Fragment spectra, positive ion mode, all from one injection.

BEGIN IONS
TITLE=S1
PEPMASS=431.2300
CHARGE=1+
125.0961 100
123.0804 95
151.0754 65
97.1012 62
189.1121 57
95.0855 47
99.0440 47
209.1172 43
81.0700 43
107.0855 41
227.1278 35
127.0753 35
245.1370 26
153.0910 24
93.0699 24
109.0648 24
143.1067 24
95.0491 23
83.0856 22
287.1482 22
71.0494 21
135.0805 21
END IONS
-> Tentative composition C21H35O9+. RT = 159 s.
Peak assignments: 71.0494 = C4H7O+; 81.0700 = C6H9+; 83.0856 = C6H11+; 93.0699 = C7H9+; 95.0491 = C6H7O+; 95.0855 = C7H11+; 97.1012 = C7H13+; 99.0440 = C5H7O2+; 107.0855 = C8H11+; 109.0648 = C7H9O+; 127.0753 = C7H11O2+; 143.1067 = C8H15O2+; 151.0754 = C9H11O2+; 153.0910 = C9H13O2+; 189.1121 = C9H17O4+; 209.1172 = C12H17O3+; 227.1278 = C12H19O4+; 245.1370 = C12H21O5+; 287.1482 = C14H23O6+

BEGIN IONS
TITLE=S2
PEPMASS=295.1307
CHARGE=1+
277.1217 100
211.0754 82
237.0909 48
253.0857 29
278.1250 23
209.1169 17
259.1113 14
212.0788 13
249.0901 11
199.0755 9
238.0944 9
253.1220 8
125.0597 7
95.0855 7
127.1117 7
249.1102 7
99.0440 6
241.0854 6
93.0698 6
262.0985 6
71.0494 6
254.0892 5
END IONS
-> C19H19O3+; most likely C19H18O3 as [M+H]+. No structure assigned. (p = 0.88). RT = 159 s.
Structure candidates for C19H18O3 [M+H]+, most likely first: O=C1C=CCCc2ccc(O)c(c2)-c2cc(ccc2O)CC1: 8%; O=C1C=CCCCc2ccc(O)c(c2)-c2cc(ccc2O)C1: 7%; O=C1C=CCc2ccc(O)c(c2)-c2cc(ccc2O)CCC1: 4%; not listed: 81%
Peak assignments: 71.0494 = C4H7O+; 93.0698 = C7H9+; 95.0855 = C7H11+; 99.0440 = C5H7O2+; 125.0597 = C7H9O2+; 199.0755 = C13H11O2+ (C6H8O lost); 211.0754 = C14H11O2+ (C5H8O lost); 237.0909 = C16H13O2+ (C3H6O lost); 241.0854 = C15H13O3+ (C4H6 lost); 249.0901 = C17H13O2+ (C2H6O lost); 253.0857 = C16H13O3+ (C3H6 lost); 253.1220 = C17H17O2+ (C2H2O lost); 259.1113 = C19H15O+ (2 H2O lost); 277.1217 = C19H17O2+ (H2O lost)

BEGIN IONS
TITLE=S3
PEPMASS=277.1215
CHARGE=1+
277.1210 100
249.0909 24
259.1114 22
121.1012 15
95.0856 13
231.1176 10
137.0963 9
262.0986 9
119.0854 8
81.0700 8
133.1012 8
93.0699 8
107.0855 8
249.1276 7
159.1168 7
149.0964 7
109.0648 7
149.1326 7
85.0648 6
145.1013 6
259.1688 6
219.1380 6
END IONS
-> Ion formula C19H17O2+; adduct and structure open. A better scan would help confirm this. (p = 0.96). RT = 160 s.
Peak assignments: 81.0700 = C6H9+; 85.0648 = C5H9O+; 93.0699 = C7H9+; 95.0856 = C7H11+; 107.0855 = C8H11+; 109.0648 = C7H9O+; 119.0854 = C9H11+; 145.1013 = C11H13+; 231.1176 = C18H15+ (CH2O2 lost); 249.0909 = C17H13O2+ (C2H4 lost); 249.1276 = C18H17O+ (CO lost); 259.1114 = C19H15O+ (H2O lost); 262.0986 = C18H14O2+•; 277.1210 = C19H17O2+ precursor

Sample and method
Source: Homo sapiens
Acquired on: Q Exactive
Run details: material: oral cavity swab; time: day 7; method: C18 reverse phase, positive ESI, Q Exactive; extract: ethanol-water (9:1)
Accession: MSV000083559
